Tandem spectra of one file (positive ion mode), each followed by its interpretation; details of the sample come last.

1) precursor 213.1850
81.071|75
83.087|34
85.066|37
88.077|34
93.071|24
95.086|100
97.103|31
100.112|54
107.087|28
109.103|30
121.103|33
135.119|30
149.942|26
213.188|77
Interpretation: Small ions: 95.086 C7H11+. No confident formula. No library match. It comes off at 293 s.

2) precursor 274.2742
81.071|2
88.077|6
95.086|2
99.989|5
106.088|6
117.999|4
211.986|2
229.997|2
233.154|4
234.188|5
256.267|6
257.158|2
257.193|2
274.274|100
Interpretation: Best ion formula, uncertain: C16H36NO2+. It comes off at 300 s.

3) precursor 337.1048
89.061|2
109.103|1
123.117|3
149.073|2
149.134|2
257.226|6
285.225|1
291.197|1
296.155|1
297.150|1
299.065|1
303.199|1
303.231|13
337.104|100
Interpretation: Best ion formula, uncertain: C18H18NaO5+. A better scan would help confirm this. It comes off at 303 s.

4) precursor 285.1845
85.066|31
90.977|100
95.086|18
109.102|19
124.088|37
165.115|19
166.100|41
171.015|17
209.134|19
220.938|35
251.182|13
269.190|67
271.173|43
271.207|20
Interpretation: Best ion formula, uncertain: C19H25O2+. The call may need more than this one scan. Much of the strong signal is not assigned to this ion. It comes off at 299 s.

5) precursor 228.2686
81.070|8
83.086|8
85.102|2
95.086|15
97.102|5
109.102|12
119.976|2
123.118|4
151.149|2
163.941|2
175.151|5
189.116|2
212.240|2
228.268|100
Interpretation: Best ion formula, uncertain: C15H34N+. It comes off at 298 s.

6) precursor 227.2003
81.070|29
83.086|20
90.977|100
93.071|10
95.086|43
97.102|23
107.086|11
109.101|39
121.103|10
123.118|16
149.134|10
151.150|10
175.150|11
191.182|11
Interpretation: C14H27O2+; most likely C14H26O2 as [M+H]+. No structure assigned. A better scan would help confirm this. Confidence 0.88. It comes off at 301 s.
Annotated peaks: 81.070: C6H9+; 83.086: C6H11+; 95.086: C7H11+; 97.102: C7H13+; 107.086: C8H11+; 109.101: C8H13+

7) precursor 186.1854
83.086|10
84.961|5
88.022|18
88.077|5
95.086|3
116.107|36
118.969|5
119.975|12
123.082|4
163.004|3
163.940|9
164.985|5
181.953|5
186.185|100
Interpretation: Best ion formula, uncertain: C11H24NO+. It comes off at 294 s.

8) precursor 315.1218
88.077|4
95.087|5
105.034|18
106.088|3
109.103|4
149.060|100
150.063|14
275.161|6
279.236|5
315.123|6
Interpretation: Likely Diethylene glycol dibenzoate, O=C(OCCOCCOC(=O)c1ccccc1)c1ccccc1 (C18H18O5, [M+H]+). A better scan would help confirm this. Confidence 0.78. It comes off at 303 s.
Annotated peaks: 105.034: C7H5O+ benzoyl; 149.060: C9H9O2+ (*CCOC(=O)c1ccccc1); 315.123: C18H19O5+ (precursor)
Ranked candidates for C18H18O5 [M+H]+: Diethylene glycol dibenzoate, O=C(OCCOCCOC(=O)c1ccccc1)c1ccccc1 0.78; not listed 0.22

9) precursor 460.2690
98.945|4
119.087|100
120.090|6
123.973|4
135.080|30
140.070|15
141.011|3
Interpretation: Best ion formula, uncertain: C26H38NO6+. A better scan would help confirm this. Much of the strong signal is not assigned to this ion. It comes off at 294 s.

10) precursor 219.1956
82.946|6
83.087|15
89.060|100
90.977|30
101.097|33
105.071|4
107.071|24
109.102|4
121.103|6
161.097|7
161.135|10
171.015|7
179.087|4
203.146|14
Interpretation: C12H27O3+; most likely C12H26O3 as [M+H]+. No structure assigned. A better scan would help confirm this. Confidence 0.87. It comes off at 302 s.
Annotated peaks: 101.097: C6H13O+; 107.071: C4H11O3+; 109.102: C8H13+
Ranked candidates for C12H26O3 [M+H]+: 1-[2-(2-butoxyethoxy)ethoxy]butane, CCCCOCCOCCOCCCC 0.40; not listed 0.60

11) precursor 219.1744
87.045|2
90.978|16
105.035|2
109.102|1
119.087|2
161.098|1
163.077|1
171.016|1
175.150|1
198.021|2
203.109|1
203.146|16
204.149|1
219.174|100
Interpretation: Ion formula C15H23O+; adduct and structure open. A better scan would help confirm this. It comes off at 296 s.

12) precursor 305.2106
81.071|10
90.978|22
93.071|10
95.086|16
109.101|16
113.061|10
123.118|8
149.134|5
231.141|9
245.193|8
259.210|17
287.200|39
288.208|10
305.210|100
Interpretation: Losses from the precursor: H2O to 287.200. Small ions: 109.101 C8H13+, 95.086 C7H11+. No confident formula. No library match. It comes off at 295 s.

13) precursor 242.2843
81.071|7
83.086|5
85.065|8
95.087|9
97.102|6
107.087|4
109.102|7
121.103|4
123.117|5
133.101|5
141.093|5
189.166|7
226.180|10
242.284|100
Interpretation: Best ion formula, uncertain: C16H36N+. It comes off at 297 s.

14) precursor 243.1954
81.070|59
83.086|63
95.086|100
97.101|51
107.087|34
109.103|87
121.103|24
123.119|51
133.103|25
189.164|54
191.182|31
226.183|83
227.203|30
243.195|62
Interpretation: C14H27O3+; most likely C14H26O3 as [M+H]+. No structure assigned. It comes off at 293 s.

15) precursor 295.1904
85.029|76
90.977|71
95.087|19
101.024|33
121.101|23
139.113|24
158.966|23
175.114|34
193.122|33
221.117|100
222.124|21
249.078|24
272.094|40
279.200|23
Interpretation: Ion formula C17H27O4+; adduct and structure open. It comes off at 291 s.

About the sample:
Listed for the study as a whole: Homo sapiens, environmental samples
Acquired on: Orbitrap (Q-Exactive)
Preparation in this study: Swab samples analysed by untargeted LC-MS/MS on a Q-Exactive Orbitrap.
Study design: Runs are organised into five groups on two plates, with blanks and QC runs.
Material: swab
